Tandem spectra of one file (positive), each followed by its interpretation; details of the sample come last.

Scan(spectrum_id="S1", precursor_mz=176.9717, energy=40, peak_list=[(158.9611, 100.0, "CH5O5P2+ (H2O lost)"), (176.9717, 51.1, "CH7O6P2+ (precursor)"), (98.9845, 30.2), (160.0762, 6.4), (97.0053, 2.6)])
Interpretation: [M+H]+ of CH6O6P2; best candidate, uncertain: Medronic acid, O=P(O)(O)CP(=O)(O)O. Class: Organic phosphonic acids and derivatives. It comes off at 14.3 min.
Possible structures for CH6O6P2 [M+H]+ (probability): Medronic acid, O=P(O)(O)CP(=O)(O)O (0.53); other (0.47)

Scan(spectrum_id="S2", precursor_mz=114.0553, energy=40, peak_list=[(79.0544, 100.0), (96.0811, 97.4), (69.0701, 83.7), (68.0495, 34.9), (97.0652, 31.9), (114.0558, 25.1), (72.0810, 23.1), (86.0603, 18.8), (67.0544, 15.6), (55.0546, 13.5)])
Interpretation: C5H8NO2+; most likely C5H7NO2 as [M+H]+. No structure assigned. The spectrum may be mixed. It comes off at 14.3 min.

Scan(spectrum_id="S3", precursor_mz=193.0977, energy=40, peak_list=[(176.0711, 100.0, "C10H10NO2+ (NH3 lost)"), (176.9716, 73.9), (158.9610, 40.6), (158.0604, 19.2, "C10H8NO+ (H2O + NH3 lost)"), (98.9844, 13.4), (130.0655, 11.9, "C9H8N+ (CH5NO2 lost)"), (72.0810, 9.8, "C4H10N+ (C6H3NO2 lost)"), (165.1390, 7.1), (193.0984, 5.3, "C10H13N2O2+ (precursor)"), (123.0113, 4.7)])
Interpretation: Tentative composition C10H13N2O2+. It comes off at 14.3 min.
Possible structures for C10H12N2O2 [M+H]+ (probability): 5,6-Dihydroxytryptamine, NCCc1c[nH]c2cc(O)c(O)cc12 (0.12); 5,7-Dihydroxytryptamine, NCCc1c[nH]c2c(O)cc(O)cc12 (0.05); 6,7-Dihydroxytryptamine, NCCc1c[nH]c2c(O)c(O)ccc12 (0.04); 4,5-Dihydroxytryptamine, NCCc1c[nH]c2ccc(O)c(O)c12 (0.03); other (0.76)

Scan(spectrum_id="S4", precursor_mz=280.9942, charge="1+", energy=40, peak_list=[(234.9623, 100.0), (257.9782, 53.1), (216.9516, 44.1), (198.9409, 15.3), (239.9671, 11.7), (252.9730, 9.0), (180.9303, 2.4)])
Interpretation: Reads as inorganic or metal-containing ion. It comes off at 14.3 min.

Scan(spectrum_id="S5", precursor_mz=141.1138, energy=40, peak_list=[(141.1136, 100.0, "C6H13N4+ (precursor)"), (112.0873, 70.5, "C5H10N3+ (CH3N lost)"), (85.0762, 42.1, "C4H9N2+ (C2H4N2 lost)"), (76.0203, 14.9)])
Interpretation: Likely Methenamine, C1N2CN3CN1CN(C2)C3 (C6H12N4, [M+H]+). It comes off at 14.3 min.
Possible structures for C6H12N4 [M+H]+ (probability): Methenamine, C1N2CN3CN1CN(C2)C3 (0.72); 1,3,5,7-tetrazatricyclo[5.1.1.13,5]decane, C1N2CN1CN1CN(C1)C2 (0.04); 6-N,6-N-dimethyl-2,5-dihydropyrimidine-4,6-diamine, CN(C)C1=NCN=C(N)C1 (0.04); other (0.20)

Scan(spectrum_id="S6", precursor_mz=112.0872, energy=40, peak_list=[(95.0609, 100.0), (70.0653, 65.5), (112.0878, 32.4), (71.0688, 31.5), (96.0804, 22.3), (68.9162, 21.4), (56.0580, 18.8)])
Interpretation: Mass differences fit NH3 to 95.0609. Small ions: 95.0609 C5H7N2+, 70.0653 C4H8N+. It comes off at 14.3 min.

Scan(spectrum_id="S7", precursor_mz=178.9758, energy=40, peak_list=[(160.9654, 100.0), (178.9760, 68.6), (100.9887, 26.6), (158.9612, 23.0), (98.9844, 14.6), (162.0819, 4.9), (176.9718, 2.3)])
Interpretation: Reads as inorganic or metal-containing ion. It comes off at 14.3 min.

Scan(spectrum_id="S8", precursor_mz=170.0929, energy=40, peak_list=[(124.0873, 100.0, "C6H10N3+ (CH2O2 lost)"), (125.1077, 39.7), (170.0938, 31.0, "C7H12N3O2+ (precursor)"), (109.0765, 16.3, "C6H9N2+ (CH3NO2 lost)"), (83.0606, 8.8, "C4H7N2+ (C3H5NO2 lost)"), (96.0686, 5.1), (108.0810, 3.2), (125.0714, 2.4), (83.0855, 2.3), (93.0571, 2.3)])
Interpretation: Likely 1-Methyl-L-histidine, Cn1cnc(CC(N)C(=O)O)c1 (C7H11N3O2, [M+H]+). Class: Carboxylic acids and derivatives. It comes off at 14.3 min.
Possible structures for C7H11N3O2 [M+H]+ (probability): 1-Methyl-L-histidine, Cn1cnc(CC(N)C(=O)O)c1 (0.76); 3-methylhistidine, Cn1cncc1CC(N)C(=O)O (0.04); other (0.20)

Scan(spectrum_id="S9", precursor_mz=212.0956, charge="1+", energy=40, peak_list=[(125.0071, 100.0), (90.0917, 89.8, "C4H12NO+ (C3H6O3S lost)"), (72.0810, 58.7, "C4H10N+ (C3H8O4S lost)"), (170.0646, 36.4), (58.0655, 16.2, "C3H8N+ (C4H10O4S lost)"), (59.0495, 13.3, "C3H7O+ (C4H11NO3S lost)"), (88.0756, 9.3, "C4H10NO+ (C3H8O3S lost)"), (124.0138, 5.8), (102.0008, 4.9, "C3H4NOS+ (C4H14O3 lost)"), (123.0107, 4.7, "C3H7O3S+ (C4H11NO lost)")])
Interpretation: C7H18NO4S+; most likely C7H17NO4S as [M+H]+. No structure assigned. Class: Organic sulfonic acids and derivatives. It comes off at 14.3 min.
Possible structures for C7H17NO4S [M+H]+ (probability): C[N+](C)(CCO)CCCS(=O)(=O)[O-] (0.36); CCN(CCO)CCCS(=O)(=O)O (in silico) (0.04); other (0.60)

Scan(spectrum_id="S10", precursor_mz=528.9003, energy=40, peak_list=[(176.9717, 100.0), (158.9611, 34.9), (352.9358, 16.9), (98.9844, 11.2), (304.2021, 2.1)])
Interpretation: Reads as inorganic or metal-containing ion. It comes off at 14.3 min.

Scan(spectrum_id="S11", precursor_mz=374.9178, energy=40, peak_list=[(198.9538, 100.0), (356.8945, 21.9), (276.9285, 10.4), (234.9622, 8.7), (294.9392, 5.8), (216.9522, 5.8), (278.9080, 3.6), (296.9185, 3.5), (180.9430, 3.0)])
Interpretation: Reads as inorganic or metal-containing ion. It comes off at 14.3 min.

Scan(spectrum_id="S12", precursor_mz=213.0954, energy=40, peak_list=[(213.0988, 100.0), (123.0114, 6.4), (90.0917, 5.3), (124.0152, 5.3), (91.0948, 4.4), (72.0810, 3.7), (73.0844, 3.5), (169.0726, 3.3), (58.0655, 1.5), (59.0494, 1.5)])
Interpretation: Small ions: 90.0917 C4H12NO+, 59.0494 C3H7O+, 58.0655 C3H8N+. The spectrum may be mixed. It comes off at 14.4 min.

Scan(spectrum_id="S13", precursor_mz=189.1352, energy=40, peak_list=[(173.0715, 100.0), (189.1353, 50.4, "C7H17N4O2+ (precursor)"), (144.1136, 43.9, "C6H14N3O+ (CH3NO lost)"), (116.0709, 37.7, "C5H10NO2+ (C2H7N3 lost)"), (84.0810, 34.9, "C5H10N+ (C2H7N3O2 lost)"), (149.0238, 29.6), (98.0604, 18.6, "C5H8NO+ (C2H9N3O lost)"), (130.0869, 16.8, "C6H12NO2+ (CH5N3 lost)"), (172.0631, 12.2), (155.0610, 10.0)])
Interpretation: C7H17N4O2+; most likely C7H16N4O2 as [M+H]+. No structure assigned. Class: Carboxylic acids and derivatives. It comes off at 14.4 min.
Possible structures for C7H16N4O2 [M+H]+ (probability): Homoarginine, N=C(N)NCCCCC(N)C(=O)O (0.17); 3-methyl arginine, CC(CCN=C(N)N)C(N)C(=O)O (0.06); other (0.77)

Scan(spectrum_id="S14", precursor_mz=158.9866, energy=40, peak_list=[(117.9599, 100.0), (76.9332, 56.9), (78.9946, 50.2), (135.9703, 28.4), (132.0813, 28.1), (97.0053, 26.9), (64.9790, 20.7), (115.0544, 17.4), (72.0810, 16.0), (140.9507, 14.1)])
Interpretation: Reads as inorganic or metal-containing ion. The spectrum may be mixed. It comes off at 14.4 min.

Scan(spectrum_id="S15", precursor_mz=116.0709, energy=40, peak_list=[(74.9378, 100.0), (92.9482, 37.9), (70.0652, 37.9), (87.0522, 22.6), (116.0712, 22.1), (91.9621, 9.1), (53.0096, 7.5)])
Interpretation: Ion formula C5H10NO2+; adduct and structure open. Possibly formed in the source. Much of the strong signal is not assigned to this ion. The spectrum may be mixed. It comes off at 14.4 min.

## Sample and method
Acquired on: Thermo Q Exactive HF-X Orbitrap
Run details: run type: pooled QC; method: positive ion data-dependent MS/MS; chromatography: HILIC; SeQuant ZIC- pHILIC (150 x 2.1mm,5um); material: Blood (serum)
Study: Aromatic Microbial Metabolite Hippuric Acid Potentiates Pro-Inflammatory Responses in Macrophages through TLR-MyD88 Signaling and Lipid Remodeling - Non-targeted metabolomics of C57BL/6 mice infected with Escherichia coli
